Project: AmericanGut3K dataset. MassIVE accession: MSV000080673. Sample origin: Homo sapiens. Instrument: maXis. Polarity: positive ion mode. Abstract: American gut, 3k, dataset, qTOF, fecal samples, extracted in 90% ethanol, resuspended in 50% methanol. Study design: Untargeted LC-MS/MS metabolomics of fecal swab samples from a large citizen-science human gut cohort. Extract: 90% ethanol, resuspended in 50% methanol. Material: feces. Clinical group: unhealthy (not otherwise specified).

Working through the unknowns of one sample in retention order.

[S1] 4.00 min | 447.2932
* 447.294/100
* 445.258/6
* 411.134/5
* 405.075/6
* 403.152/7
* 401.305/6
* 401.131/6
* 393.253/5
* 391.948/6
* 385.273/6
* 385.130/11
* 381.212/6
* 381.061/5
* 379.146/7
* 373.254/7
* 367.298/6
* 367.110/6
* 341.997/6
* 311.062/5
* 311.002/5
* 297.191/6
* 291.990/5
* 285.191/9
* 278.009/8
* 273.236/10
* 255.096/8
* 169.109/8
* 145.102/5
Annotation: Best ion formula, uncertain: C21H44NaO8+. This ion alone may not settle the call.

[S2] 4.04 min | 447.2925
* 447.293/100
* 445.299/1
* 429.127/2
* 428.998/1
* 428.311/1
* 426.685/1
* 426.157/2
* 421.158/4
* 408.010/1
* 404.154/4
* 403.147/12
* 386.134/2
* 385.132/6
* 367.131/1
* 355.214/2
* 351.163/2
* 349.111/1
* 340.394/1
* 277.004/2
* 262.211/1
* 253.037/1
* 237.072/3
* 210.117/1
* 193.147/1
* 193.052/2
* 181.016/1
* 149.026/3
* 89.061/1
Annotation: Best ion formula, uncertain: C21H44NaO8+. This ion alone may not settle the call.

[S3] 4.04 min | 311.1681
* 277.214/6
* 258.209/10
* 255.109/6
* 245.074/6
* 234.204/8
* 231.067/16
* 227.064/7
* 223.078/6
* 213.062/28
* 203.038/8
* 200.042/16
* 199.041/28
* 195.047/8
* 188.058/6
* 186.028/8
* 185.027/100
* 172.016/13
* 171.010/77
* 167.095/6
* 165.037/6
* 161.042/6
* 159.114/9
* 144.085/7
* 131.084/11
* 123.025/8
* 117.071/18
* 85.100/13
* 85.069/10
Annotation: Best ion formula, uncertain: C17H27O3S+. A better scan would help confirm this.

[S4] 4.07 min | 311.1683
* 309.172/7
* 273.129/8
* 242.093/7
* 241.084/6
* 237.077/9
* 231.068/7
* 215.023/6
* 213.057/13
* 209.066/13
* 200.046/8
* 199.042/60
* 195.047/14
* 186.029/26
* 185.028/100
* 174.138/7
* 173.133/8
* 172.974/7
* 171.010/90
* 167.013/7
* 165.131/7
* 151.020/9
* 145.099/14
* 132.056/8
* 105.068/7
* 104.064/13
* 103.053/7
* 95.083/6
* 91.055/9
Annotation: Best ion formula, uncertain: C17H27O3S+. A better scan would help confirm this.

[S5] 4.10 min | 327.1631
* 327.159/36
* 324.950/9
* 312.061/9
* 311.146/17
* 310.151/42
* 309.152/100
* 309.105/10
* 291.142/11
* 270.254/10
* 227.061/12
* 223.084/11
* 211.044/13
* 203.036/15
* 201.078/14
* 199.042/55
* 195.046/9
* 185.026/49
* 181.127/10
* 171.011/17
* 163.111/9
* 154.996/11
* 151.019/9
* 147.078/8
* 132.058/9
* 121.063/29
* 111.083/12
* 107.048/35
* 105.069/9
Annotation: Best ion formula, uncertain: C18H20FN4O+. A better scan would help confirm this.

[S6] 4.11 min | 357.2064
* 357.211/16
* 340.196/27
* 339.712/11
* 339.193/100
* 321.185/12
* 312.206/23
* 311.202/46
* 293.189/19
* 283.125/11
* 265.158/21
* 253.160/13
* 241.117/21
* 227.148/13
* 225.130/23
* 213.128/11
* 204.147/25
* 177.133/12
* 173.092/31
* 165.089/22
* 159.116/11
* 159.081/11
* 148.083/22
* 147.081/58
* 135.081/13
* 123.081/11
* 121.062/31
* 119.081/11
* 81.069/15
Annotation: Ion formula C22H29O4+; adduct and structure open.

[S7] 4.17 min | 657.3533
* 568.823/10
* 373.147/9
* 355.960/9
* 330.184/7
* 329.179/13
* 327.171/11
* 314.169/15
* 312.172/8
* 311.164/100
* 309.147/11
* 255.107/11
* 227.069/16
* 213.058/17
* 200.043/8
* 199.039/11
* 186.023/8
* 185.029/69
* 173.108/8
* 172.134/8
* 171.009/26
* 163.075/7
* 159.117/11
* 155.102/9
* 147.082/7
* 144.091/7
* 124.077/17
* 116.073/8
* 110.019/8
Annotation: Unknown.

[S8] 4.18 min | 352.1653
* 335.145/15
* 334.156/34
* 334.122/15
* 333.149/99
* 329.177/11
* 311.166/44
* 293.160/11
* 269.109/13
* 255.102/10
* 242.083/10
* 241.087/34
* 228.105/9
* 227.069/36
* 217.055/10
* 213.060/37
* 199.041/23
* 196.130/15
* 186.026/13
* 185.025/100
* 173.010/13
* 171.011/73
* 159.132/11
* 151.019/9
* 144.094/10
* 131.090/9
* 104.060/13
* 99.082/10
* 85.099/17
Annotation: No annotation.

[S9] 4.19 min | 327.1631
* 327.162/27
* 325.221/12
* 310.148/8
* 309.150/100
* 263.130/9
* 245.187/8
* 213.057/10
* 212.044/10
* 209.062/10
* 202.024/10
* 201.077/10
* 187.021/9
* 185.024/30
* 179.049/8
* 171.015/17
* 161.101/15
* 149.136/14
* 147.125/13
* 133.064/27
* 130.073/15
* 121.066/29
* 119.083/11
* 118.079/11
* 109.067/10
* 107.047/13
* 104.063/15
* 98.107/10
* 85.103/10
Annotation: Best ion formula, uncertain: C18H20FN4O+. A better scan would help confirm this. Confidence 0.59.
Fragment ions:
- 327.162 C18H20FN4O+ (precursor)
- 309.150 C18H18FN4+ loss of H2O
- 213.057 C11H6FN4+
- 201.077 C10H9N4O+
- 179.049 C13H7O+
- 133.064 C9H9O+
- 107.047 C5H5N3+•

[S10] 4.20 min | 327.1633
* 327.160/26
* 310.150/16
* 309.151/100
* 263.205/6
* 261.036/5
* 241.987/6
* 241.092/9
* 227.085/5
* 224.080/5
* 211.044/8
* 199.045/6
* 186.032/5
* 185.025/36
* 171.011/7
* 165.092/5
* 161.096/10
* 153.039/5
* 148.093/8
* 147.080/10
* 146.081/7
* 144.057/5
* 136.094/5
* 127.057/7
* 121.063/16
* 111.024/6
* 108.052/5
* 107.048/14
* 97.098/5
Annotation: Mass differences fit H2O to 309.151. Small ions: 146.081 C6H12NO3+.

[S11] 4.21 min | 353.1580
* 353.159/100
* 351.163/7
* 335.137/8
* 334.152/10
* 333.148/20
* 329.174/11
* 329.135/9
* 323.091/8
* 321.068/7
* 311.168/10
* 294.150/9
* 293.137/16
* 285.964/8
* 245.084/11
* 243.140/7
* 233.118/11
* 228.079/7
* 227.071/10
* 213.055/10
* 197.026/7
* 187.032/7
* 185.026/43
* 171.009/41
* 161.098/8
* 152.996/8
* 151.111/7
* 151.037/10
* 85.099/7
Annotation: Mass differences fit C2H4O2 to 293.137.

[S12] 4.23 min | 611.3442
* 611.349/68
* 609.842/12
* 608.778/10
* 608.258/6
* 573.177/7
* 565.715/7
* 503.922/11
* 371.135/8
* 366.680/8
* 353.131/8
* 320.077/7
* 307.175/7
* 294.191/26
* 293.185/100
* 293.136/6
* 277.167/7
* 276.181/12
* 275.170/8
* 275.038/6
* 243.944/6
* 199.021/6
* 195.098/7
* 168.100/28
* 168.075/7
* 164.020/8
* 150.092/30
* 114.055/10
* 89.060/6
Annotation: Small ions: 150.092 C9H12NO+, 114.055 C5H8NO2+, 89.060 C4H9O2+.

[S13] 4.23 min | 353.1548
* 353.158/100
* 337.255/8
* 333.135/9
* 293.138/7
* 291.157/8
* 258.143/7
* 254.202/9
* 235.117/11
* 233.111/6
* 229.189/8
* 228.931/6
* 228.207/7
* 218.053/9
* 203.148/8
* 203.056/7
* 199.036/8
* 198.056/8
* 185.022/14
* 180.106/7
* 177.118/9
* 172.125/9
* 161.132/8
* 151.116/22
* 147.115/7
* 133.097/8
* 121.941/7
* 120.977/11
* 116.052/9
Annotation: Small ions: 161.132 C12H17+, 133.097 C5H13N2O2+.

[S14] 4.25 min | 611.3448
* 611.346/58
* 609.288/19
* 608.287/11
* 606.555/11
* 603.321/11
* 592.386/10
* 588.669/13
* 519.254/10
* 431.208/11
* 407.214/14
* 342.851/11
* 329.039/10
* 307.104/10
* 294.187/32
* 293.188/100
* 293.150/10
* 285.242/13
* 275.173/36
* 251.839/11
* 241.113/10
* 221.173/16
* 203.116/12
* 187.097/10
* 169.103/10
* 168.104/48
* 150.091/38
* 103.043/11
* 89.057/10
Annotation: Best ion formula, uncertain: C33H47N4O7+. A better scan would help confirm this.

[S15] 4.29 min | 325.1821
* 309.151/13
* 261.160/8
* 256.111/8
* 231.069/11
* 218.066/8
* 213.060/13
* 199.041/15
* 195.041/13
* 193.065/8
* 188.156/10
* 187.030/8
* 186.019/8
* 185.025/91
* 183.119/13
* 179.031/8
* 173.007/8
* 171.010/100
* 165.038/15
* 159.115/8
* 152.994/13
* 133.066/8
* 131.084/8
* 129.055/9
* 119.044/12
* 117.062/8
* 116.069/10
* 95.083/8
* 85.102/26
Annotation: Best ion formula, uncertain: C18H29O3S+. A better scan would help confirm this. Confidence 0.78.
Fragment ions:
- 309.151 C17H25O3S+ loss of CH4
- 199.041 C9H11O3S+
- 185.025 C8H9O3S+
- 171.010 C7H7O3S+
- 133.066 C9H9O+
- 129.055 C6H9O3+
- 85.102 C6H13+

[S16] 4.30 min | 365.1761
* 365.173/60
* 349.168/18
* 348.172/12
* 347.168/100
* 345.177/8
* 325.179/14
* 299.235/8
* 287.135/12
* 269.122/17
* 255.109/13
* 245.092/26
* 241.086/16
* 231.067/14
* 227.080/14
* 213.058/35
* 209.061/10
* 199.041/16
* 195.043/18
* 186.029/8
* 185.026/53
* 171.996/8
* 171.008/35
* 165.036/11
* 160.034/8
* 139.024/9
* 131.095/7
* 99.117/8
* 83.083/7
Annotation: Small ions: 99.117 C7H15+.

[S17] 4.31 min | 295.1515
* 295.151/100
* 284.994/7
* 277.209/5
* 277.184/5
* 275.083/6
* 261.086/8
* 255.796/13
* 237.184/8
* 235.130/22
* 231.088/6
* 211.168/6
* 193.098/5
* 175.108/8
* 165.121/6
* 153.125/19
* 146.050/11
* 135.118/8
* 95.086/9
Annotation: Best ion formula, uncertain: C14H24NaO5+.

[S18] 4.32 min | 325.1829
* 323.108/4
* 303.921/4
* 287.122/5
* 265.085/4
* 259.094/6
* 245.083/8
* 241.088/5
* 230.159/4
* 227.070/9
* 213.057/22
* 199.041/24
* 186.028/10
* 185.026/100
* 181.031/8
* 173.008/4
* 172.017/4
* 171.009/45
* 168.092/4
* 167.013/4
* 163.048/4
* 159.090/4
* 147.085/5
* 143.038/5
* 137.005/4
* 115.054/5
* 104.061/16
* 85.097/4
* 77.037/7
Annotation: Best ion formula, uncertain: C18H29O3S+. Likely class: Benzene and substituted derivatives. Confidence 0.59.
Fragment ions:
- 213.057 C10H13O3S+
- 185.026 C8H9O3S+
- 181.031 C9H9O2S+
- 115.054 C9H7+
- 104.061 C8H8+•

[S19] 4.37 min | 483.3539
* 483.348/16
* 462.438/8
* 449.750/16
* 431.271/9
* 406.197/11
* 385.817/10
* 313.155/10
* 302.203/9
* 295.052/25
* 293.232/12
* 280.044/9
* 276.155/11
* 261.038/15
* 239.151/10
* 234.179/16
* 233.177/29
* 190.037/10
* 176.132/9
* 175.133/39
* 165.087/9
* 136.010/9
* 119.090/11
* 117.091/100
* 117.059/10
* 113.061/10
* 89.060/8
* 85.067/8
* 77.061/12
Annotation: [M+H]+ of C24H50O9; a weak lead is PPG (8), CC(O)COC(C)COC(C)COC(C)COC(C)COC(C)COC(C)COC(C)CO or something close to it.
